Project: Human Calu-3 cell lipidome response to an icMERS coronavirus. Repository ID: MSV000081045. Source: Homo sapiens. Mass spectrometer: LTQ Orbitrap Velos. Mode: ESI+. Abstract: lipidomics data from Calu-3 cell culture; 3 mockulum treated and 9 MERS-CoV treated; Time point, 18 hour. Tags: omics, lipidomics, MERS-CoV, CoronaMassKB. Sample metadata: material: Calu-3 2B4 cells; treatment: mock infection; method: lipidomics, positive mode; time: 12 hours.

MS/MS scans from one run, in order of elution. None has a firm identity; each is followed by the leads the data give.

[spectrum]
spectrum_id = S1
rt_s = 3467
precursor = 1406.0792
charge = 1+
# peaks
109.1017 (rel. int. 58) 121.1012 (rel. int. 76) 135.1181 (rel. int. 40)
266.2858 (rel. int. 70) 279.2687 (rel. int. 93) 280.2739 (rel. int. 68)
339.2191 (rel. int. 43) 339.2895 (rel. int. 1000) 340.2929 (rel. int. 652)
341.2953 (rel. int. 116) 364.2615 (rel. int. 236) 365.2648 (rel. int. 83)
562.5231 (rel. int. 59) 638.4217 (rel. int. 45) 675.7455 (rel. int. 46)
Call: Fragments with one fitting formula: 121.1012 C9H13+, 109.1017 C8H13+.

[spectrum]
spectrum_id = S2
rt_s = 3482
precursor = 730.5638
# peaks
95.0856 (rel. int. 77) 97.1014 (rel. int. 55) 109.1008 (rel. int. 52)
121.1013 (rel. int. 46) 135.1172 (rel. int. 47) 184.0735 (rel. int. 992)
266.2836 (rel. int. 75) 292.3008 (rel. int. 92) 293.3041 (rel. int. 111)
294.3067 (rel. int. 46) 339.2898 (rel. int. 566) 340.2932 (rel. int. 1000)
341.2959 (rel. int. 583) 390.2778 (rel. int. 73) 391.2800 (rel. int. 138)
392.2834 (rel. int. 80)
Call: Fragments with one fitting formula: 109.1008 C8H13+, 97.1014 C7H13+, 95.0856 C7H11+.

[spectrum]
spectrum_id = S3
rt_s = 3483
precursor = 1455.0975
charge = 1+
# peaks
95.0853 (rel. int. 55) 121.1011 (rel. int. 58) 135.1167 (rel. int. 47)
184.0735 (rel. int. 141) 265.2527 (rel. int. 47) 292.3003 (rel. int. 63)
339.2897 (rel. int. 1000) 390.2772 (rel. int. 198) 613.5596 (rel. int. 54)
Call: Fragments with one fitting formula: 121.1011 C9H13+, 95.0853 C7H11+.

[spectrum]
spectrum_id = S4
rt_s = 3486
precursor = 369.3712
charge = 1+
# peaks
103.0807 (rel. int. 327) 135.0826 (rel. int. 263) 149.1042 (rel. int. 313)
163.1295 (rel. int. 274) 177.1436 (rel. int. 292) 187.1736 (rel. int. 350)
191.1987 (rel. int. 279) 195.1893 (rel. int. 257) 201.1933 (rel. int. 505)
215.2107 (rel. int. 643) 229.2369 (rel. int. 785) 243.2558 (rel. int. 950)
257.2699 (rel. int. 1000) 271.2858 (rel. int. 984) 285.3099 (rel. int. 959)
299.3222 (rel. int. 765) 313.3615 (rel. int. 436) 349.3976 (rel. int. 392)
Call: Tentative composition C24H49O2+. A better scan would help confirm this. Some main peaks are unassigned, so the spectrum may be mixed.

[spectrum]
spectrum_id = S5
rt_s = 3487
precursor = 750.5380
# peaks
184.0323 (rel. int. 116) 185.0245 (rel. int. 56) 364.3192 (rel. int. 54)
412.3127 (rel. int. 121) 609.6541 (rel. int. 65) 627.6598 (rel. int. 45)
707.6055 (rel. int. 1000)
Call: Ion formula C41H78NNaO7P+; adduct and structure open. A better scan would help confirm this. Some main peaks are unassigned, so the spectrum may be mixed.

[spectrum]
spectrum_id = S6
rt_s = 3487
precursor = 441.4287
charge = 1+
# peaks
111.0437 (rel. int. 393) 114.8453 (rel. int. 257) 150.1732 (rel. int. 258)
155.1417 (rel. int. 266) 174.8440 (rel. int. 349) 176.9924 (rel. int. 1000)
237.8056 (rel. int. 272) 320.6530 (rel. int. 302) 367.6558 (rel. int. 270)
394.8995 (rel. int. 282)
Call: Tentative composition C28H57O3+. This ion alone may not settle the call.

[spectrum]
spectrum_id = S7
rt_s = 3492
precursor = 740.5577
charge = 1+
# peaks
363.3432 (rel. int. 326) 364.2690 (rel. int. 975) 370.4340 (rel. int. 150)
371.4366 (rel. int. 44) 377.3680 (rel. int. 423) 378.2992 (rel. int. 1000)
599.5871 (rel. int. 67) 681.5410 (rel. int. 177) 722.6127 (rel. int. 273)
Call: Ion formula C42H79NO7P+; adduct and structure open. A better scan would help confirm this.

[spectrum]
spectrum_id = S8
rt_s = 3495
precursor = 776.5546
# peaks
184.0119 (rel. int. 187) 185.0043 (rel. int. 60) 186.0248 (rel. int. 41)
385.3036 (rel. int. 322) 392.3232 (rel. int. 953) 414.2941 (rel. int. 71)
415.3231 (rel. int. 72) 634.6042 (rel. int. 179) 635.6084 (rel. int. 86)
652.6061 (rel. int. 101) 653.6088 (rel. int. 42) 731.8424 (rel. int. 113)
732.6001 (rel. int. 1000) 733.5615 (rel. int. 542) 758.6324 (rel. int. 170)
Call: Ion formula C45H79NO7P+; adduct and structure open. A better scan would help confirm this. Some main peaks are unassigned, so the spectrum may be mixed.

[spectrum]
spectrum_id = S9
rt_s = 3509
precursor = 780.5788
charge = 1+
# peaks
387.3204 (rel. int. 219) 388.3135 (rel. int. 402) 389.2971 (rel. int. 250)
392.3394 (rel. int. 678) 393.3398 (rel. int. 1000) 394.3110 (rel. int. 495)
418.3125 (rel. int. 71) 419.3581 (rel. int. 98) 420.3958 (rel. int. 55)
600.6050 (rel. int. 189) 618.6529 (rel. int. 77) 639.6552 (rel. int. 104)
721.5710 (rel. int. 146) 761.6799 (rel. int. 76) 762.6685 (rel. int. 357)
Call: Ion formula C45H81NO7P+; adduct and structure open. Likely class: Glycerophospholipids. The selected precursor is its M+2 isotope peak. Estimated probability 0.94.

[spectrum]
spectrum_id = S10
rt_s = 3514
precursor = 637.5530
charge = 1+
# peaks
91.0539 (rel. int. 135)[C7H7+] 93.0697 (rel. int. 230)[C7H9+] 95.0853 (rel. int. 338)[C7H11+]
97.0646 (rel. int. 201)[C6H9O+] 97.1010 (rel. int. 123)[C7H13+] 105.0696 (rel. int. 91)[C8H9+]
107.0854 (rel. int. 157)[C8H11+] 109.1011 (rel. int. 220)[C8H13+] 119.0855 (rel. int. 83)[C9H11+]
121.1012 (rel. int. 271)[C9H13+] 123.1168 (rel. int. 84)[C9H15+] 131.0856 (rel. int. 104)[C10H11+]
135.1170 (rel. int. 207)[C10H15+] 145.1014 (rel. int. 83)[C11H13+] 307.2997 (rel. int. 1000)[C21H39O+]
525.1787 (rel. int. 88) 581.2437 (rel. int. 161) 637.5566 (rel. int. 449)[precursor]
Call: Tentative composition C43H73O3+.

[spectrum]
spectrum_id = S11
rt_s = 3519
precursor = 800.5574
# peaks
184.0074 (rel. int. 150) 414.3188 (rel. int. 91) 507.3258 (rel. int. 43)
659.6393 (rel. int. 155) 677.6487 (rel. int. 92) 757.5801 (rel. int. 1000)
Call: Tentative composition C45H80NNaO7P+. A better scan would help confirm this.

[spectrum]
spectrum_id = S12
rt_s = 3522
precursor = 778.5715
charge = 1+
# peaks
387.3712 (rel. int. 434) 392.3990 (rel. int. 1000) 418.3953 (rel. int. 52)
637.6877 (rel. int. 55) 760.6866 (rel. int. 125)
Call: Tentative composition C45H81NO7P+.

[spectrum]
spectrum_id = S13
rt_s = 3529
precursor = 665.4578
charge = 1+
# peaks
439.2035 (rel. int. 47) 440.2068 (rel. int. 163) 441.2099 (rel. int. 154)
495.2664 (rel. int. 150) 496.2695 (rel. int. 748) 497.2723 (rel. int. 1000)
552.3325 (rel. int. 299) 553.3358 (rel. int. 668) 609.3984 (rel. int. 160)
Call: Tentative composition C42H64O4P+. The selected precursor is its M+2 isotope peak.

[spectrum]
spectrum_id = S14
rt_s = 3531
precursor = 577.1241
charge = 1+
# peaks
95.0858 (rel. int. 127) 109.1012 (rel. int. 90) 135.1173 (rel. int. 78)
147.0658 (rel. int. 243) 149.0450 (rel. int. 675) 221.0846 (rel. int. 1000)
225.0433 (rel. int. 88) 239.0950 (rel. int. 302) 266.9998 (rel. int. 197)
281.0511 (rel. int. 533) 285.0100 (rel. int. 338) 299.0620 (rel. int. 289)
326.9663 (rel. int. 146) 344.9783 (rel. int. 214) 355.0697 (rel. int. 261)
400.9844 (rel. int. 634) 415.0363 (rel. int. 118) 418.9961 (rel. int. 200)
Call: Fragments with one fitting formula: 135.1173 C10H15+, 109.1012 C8H13+, 95.0858 C7H11+.

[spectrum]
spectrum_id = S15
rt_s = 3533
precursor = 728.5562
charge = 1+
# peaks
337.3061 (rel. int. 236) 339.3268 (rel. int. 64)[C22H43O2+] 364.2929 (rel. int. 386)
365.3342 (rel. int. 120) 390.3342 (rel. int. 292) 392.3174 (rel. int. 1000)[C24H42NO3+]
710.6219 (rel. int. 187)
Call: Tentative composition C41H79NO7P+. Likely class: Glycerophospholipids. A better scan would help confirm this. Estimated probability 0.84.

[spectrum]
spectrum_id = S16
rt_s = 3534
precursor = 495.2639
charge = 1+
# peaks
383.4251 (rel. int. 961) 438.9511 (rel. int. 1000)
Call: Ion formula C30H40O4P+; adduct and structure open. A better scan would help confirm this. Some main peaks are unassigned, so the spectrum may be mixed.

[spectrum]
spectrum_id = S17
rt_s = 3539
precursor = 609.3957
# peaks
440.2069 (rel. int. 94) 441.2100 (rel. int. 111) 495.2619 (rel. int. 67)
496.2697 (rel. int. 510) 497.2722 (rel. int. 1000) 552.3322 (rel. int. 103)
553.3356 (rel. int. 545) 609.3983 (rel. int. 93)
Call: Tentative composition C38H56O4P+. The selected precursor is its M+2 isotope peak.

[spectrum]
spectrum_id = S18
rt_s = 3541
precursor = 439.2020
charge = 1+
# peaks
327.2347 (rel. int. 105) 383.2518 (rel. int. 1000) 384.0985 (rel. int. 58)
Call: Tentative composition C26H32O4P+. A better scan would help confirm this. Some main peaks are unassigned, so the spectrum may be mixed.

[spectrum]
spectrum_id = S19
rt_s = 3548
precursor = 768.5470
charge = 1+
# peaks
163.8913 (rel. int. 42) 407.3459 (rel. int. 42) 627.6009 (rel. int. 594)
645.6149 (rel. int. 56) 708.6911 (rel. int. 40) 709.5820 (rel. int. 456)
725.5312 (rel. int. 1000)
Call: Ion formula C41H80NNaO8P+; adduct and structure open. A better scan would help confirm this.

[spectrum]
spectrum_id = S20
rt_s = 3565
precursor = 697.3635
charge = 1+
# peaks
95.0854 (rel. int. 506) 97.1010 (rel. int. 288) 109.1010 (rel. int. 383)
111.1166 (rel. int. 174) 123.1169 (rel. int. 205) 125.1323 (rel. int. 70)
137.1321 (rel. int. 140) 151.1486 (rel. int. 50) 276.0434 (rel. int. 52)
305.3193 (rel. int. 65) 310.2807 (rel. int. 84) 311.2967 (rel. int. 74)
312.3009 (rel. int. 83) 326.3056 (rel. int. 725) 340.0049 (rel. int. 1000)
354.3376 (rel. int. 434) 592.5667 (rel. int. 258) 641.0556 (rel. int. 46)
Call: Fragments with one fitting formula: 151.1486 C11H19+, 137.1321 C10H17+, 125.1323 C9H17+, 123.1169 C9H15+, 111.1166 C8H15+, 109.1010 C8H13+, 97.1010 C7H13+, 95.0854 C7H11+.

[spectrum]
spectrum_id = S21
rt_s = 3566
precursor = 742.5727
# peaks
184.0735 (rel. int. 236)[C5H15NO4P+] 325.2740 (rel. int. 89)[C20H37O3+] 337.2744 (rel. int. 92)[C21H37O3+]
339.2898 (rel. int. 1000)[C21H39O3+] 353.3052 (rel. int. 704)[C22H41O3+] 365.3050 (rel. int. 43)[C23H41O3+]
367.3208 (rel. int. 79)[C23H43O3+] 390.2774 (rel. int. 121)[C20H41NO4P+] 404.2927 (rel. int. 177)[C21H43NO4P+]
537.5248 (rel. int. 53)[C35H69O3+] 683.4990 (rel. int. 155)[C39H72O7P+ loss of C3H9N] 742.5712 (rel. int. 56)[precursor]
Call: Tentative composition C42H81NO7P+.

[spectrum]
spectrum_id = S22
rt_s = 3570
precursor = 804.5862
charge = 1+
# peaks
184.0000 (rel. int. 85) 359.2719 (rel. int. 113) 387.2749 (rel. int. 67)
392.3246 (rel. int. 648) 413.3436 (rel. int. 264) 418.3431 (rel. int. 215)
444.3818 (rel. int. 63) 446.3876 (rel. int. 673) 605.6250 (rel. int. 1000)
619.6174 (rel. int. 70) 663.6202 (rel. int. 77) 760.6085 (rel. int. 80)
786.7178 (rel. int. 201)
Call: Ion formula C47H83NO7P+; adduct and structure open. A better scan would help confirm this.

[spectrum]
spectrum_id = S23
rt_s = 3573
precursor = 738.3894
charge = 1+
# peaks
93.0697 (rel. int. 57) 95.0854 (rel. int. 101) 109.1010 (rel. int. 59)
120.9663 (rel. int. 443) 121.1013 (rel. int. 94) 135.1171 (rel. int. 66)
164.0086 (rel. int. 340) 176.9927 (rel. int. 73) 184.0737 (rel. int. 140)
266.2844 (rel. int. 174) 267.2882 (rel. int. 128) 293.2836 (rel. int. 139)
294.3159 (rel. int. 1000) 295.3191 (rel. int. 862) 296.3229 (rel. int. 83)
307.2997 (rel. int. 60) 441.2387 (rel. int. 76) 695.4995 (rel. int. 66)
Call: Fragments with one fitting formula: 135.1171 C10H15+, 121.1013 C9H13+, 109.1010 C8H13+, 95.0854 C7H11+, 93.0697 C7H9+.

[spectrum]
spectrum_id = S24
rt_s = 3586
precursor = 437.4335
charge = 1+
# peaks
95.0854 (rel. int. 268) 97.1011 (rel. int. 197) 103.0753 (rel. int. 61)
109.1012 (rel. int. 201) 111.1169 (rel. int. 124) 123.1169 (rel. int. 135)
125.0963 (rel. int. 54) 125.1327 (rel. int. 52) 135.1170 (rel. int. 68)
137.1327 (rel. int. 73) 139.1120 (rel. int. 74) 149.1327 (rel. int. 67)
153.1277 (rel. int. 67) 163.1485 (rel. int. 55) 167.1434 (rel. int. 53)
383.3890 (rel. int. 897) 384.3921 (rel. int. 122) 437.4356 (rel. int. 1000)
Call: Formula candidates: C29H57O2+ (score 0.84, explains 95%). If C29H57O2+: fragment formulas: 383.3890 C25H51O2+, 167.1434 C11H19O+, 163.1485 C12H19+, 153.1277 C10H17O+, 149.1327 C11H17+, 139.1120 C9H15O+, 137.1327 C10H17+, 135.1170 C10H15+, 125.1327 C9H17+, 125.0963 C8H13O+, 123.1169 C9H15+, 111.1169 C8H15+, 109.1012 C8H13+, 103.0753 C5H11O2+, 97.1011 C7H13+, 95.0854 C7H11+.

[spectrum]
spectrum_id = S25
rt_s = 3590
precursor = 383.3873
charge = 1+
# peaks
95.0854 (rel. int. 143)[C7H11+] 97.0647 (rel. int. 65)[C6H9O+] 97.1011 (rel. int. 158)[C7H13+]
103.0753 (rel. int. 260)[C5H11O2+] 107.0856 (rel. int. 75)[C8H11+] 109.1012 (rel. int. 90)[C8H13+]
111.0804 (rel. int. 67)[C7H11O+] 117.0912 (rel. int. 128)[C6H13O2+] 121.1013 (rel. int. 115)[C9H13+]
125.0962 (rel. int. 102)[C8H13O+] 135.1171 (rel. int. 152)[C10H15+] 139.1120 (rel. int. 126)[C9H15O+]
149.1328 (rel. int. 109)[C11H17+] 153.1277 (rel. int. 92)[C10H17O+] 163.1483 (rel. int. 91)[C12H19+]
229.2166 (rel. int. 65)[C14H29O2+] 327.0784 (rel. int. 1000) 383.3878 (rel. int. 263)[precursor]
Call: Ion C25H51O2+, likely [M+H]+ of C25H50O2; structure open. Likely class: Fatty Acyls. Estimated probability 0.87.
Chance of each structure for C25H50O2 [M+H]+: Methyl tetracosanoate, CCCCCCCCCCCCCCCCCCCCCCCC(=O)OC: 0.38; something else: 0.62
